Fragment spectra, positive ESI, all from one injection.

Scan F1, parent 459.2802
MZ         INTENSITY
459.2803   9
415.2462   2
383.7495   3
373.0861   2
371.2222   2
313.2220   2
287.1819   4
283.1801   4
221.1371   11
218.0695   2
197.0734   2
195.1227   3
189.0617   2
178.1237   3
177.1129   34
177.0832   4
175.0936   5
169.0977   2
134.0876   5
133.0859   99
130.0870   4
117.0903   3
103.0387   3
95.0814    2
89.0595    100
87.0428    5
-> [M+H]+ of C20H42O11, probably decaethylene glycol, OCCOCCOCCOCCOCCOCCOCCOCCOCCOCCO. A better scan would help confirm this. Confidence 0.79. RT = 0.6 min.
Candidates for C20H42O11 [M+H]+, with the chance of each: 0.79 decaethylene glycol, OCCOCCOCCOCCOCCOCCOCCOCCOCCOCCO | 0.21 something else

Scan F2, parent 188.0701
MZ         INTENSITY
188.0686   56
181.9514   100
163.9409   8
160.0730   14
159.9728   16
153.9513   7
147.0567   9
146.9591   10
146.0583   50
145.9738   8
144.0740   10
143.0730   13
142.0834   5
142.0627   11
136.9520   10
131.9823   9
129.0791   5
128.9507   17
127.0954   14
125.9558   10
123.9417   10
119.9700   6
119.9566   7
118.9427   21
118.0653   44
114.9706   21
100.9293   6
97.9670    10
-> Precursor loses C2H2O to 146.0583. Tentative composition C11H10NO2+. Some main peaks are unassigned, so the spectrum may be mixed. RT = 0.6 min

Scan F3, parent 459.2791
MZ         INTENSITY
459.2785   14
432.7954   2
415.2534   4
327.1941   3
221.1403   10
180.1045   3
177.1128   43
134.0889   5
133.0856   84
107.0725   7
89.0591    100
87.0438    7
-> [M+H]+ of C20H42O11, probably decaethylene glycol, OCCOCCOCCOCCOCCOCCOCCOCCOCCOCCO. A better scan would help confirm this. Confidence 0.79. RT = 0.6 min.
Candidates for C20H42O11 [M+H]+, with the chance of each: 0.79 decaethylene glycol, OCCOCCOCCOCCOCCOCCOCCOCCOCCOCCO | 0.21 something else

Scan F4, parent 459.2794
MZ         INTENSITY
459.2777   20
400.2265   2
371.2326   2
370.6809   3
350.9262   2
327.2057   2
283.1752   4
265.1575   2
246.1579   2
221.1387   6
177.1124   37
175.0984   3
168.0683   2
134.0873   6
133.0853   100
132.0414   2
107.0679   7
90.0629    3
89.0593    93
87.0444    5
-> [M+H]+ of C20H42O11, probably decaethylene glycol, OCCOCCOCCOCCOCCOCCOCCOCCOCCOCCO. A better scan would help confirm this. Confidence 0.79. RT = 0.6 min.
Candidates for C20H42O11 [M+H]+, with the chance of each: 0.79 decaethylene glycol, OCCOCCOCCOCCOCCOCCOCCOCCOCCOCCO | 0.21 something else

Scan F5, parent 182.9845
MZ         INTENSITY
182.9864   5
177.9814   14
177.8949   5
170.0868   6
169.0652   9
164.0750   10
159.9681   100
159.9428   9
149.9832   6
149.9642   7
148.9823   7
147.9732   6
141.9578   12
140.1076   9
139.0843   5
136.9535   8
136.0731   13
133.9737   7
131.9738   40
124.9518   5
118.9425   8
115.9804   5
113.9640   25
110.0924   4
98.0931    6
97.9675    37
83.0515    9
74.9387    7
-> Reads as inorganic or metal-containing ion. Confidence 0.80. RT = 0.6 min

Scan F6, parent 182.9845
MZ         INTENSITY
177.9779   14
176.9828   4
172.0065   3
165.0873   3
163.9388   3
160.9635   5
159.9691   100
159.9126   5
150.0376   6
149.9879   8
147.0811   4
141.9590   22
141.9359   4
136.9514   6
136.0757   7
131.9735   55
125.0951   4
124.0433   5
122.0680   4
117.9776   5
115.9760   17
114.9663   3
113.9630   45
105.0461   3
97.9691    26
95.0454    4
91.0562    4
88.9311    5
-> Reads as inorganic or metal-containing ion. Confidence 0.80. RT = 0.6 min

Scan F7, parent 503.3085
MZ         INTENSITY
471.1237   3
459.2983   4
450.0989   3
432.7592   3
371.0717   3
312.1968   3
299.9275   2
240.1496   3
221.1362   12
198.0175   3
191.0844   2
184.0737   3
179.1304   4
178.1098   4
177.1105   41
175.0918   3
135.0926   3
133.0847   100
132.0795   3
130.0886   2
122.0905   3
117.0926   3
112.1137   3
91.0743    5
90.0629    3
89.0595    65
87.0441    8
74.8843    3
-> [M+H]+ of C22H46O12, probably undecaethylene glycol, OCCOCCOCCOCCOCCOCCOCCOCCOCCOCCOCCO. A better scan would help confirm this. Confidence 0.76. RT = 0.7 min.
Candidates for C22H46O12 [M+H]+, with the chance of each: 0.76 undecaethylene glycol, OCCOCCOCCOCCOCCOCCOCCOCCOCCOCCOCCO | 0.24 something else

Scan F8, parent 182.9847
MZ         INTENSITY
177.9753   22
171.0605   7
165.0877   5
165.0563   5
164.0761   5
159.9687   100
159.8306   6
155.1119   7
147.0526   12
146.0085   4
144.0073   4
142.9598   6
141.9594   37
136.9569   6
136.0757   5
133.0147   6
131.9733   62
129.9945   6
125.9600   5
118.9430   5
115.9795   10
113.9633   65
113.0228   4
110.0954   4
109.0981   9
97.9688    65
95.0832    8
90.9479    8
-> Reads as inorganic or metal-containing ion. Confidence 0.80. RT = 0.7 min

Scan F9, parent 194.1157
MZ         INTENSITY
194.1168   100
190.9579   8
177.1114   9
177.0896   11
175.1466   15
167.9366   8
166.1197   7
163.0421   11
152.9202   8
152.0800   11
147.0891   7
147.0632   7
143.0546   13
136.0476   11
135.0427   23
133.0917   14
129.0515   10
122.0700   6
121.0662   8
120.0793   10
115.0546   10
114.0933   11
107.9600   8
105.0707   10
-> Precursor loses NH3 to 177.0896, CO to 166.1197, C3H9N to 135.0427. Formula: undetermined. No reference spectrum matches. RT = 0.7 min

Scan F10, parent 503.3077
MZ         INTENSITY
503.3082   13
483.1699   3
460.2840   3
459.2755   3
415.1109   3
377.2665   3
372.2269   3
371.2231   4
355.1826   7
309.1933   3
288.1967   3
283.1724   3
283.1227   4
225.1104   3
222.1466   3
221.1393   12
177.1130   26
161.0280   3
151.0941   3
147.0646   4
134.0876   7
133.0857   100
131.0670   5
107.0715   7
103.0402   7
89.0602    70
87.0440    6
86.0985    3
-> [M+H]+ of C22H46O12, probably undecaethylene glycol, OCCOCCOCCOCCOCCOCCOCCOCCOCCOCCOCCO. Likely class: Organooxygen compounds. A better scan would help confirm this. Confidence 0.78. RT = 0.7 min.
Candidates for C22H46O12 [M+H]+, with the chance of each: 0.78 undecaethylene glycol, OCCOCCOCCOCCOCCOCCOCCOCCOCCOCCOCCO | 0.22 something else

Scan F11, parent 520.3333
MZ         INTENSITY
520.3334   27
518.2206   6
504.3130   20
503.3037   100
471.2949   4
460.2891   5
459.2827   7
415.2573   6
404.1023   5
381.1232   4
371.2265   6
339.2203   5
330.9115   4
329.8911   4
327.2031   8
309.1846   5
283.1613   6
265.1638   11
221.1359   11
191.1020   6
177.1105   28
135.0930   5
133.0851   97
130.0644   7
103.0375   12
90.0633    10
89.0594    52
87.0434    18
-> Precursor loses NH3 to 503.3037. Assigned ions: 503.3037 C22H47O12+, 133.0851 C6H13O3+, 89.0594 C4H9O2+. [M+NH4]+ of C22H46O12, probably undecaethylene glycol, OCCOCCOCCOCCOCCOCCOCCOCCOCCOCCOCCO. Confidence 0.82. RT = 0.7 min.
Candidates for C22H46O12 [M+NH4]+, with the chance of each: 0.82 undecaethylene glycol, OCCOCCOCCOCCOCCOCCOCCOCCOCCOCCOCCO | 0.18 something else

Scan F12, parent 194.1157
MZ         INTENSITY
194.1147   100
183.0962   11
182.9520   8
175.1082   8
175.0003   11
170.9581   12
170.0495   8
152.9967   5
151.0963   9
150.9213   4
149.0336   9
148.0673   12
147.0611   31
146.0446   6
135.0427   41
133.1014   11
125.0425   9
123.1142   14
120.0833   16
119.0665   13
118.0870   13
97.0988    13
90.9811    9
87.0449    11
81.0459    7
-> Precursor loses C3H9N to 135.0427. Formula: undetermined. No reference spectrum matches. RT = 0.7 min

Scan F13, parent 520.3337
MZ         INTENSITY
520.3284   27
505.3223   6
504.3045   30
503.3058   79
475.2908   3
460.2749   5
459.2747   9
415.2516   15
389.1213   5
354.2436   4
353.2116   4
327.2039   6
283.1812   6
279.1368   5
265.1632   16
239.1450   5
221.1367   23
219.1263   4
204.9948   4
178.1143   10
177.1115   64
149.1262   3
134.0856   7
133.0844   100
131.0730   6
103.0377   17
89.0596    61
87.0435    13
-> Precursor loses NH3 to 503.3058. Fragments: 503.3058 C22H47O12+, 221.1367 C10H21O5+, 177.1115 C8H17O4+, 89.0596 C4H9O2+. The ion is C22H50NO12+. Likely class: Organooxygen compounds. Confidence 1.00. RT = 0.7 min

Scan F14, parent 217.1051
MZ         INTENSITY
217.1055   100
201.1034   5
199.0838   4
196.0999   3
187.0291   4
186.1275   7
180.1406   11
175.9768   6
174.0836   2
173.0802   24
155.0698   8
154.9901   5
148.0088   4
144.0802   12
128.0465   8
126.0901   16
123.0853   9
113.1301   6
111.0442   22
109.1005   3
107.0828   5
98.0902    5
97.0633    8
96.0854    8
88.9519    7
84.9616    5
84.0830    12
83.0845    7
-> Tentative composition C9H14N4NaO+. A better scan would help confirm this. RT = 0.7 min

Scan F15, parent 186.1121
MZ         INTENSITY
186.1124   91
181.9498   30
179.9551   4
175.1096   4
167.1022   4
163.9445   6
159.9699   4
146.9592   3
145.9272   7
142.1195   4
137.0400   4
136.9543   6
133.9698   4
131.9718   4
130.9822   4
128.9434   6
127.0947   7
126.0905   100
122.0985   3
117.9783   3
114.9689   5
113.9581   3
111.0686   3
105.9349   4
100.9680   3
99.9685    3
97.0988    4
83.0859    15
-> Precursor loses C2H4O2 to 126.0905. Fragment formulas: 126.0905 C7H12NO+, 83.0859 C6H11+. Likely formula C9H15NO3 ([M+H]+, ion C9H16NO3+). Confidence 0.82. RT = 0.7 min

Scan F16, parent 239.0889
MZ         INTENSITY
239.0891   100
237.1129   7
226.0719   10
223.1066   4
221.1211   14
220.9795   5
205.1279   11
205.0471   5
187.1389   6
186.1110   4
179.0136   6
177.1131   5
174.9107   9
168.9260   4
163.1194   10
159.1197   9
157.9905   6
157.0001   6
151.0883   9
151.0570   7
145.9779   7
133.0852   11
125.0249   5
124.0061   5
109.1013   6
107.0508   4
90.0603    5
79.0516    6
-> Tentative composition C10H16NaO5+. Another ion of the same compound would help confirm this. RT = 0.8 min

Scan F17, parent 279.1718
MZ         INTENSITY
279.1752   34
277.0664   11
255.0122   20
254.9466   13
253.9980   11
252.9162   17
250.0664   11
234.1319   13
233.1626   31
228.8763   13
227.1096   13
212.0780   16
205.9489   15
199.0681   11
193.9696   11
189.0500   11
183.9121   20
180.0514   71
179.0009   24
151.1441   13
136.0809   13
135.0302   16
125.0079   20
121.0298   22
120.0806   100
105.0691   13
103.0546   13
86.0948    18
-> Fragments with one fitting formula: 120.0806 C8H10N+, 105.0691 C8H9+. Formula: undetermined. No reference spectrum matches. RT = 0.8 min

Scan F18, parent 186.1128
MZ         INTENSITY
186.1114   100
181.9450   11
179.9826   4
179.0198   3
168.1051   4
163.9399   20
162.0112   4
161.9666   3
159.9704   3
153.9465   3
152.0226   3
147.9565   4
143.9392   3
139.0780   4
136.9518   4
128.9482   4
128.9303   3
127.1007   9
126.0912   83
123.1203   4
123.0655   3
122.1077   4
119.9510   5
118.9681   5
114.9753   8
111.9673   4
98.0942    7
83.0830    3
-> Precursor loses C2H4O2 to 126.0912. Tentative composition C9H16NO3+. Confidence 0.61. RT = 0.8 min

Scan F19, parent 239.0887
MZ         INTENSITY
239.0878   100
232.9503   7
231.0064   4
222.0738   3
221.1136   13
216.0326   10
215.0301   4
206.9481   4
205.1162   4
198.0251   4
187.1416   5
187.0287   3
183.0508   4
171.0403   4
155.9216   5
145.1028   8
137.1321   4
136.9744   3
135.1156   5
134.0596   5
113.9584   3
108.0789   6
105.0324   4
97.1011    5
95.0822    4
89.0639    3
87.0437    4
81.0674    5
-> Tentative composition C10H16NaO5+. Another ion of the same compound would help confirm this. RT = 0.9 min

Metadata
Organism: Homo sapiens
Acquired on: maXis
This injection: material: feces (swab extract); method: RP C18 LC-MS/MS positive, maXis qTOF; extract: 90% ethanol
Study: AMG 500 antibiotics 09222016
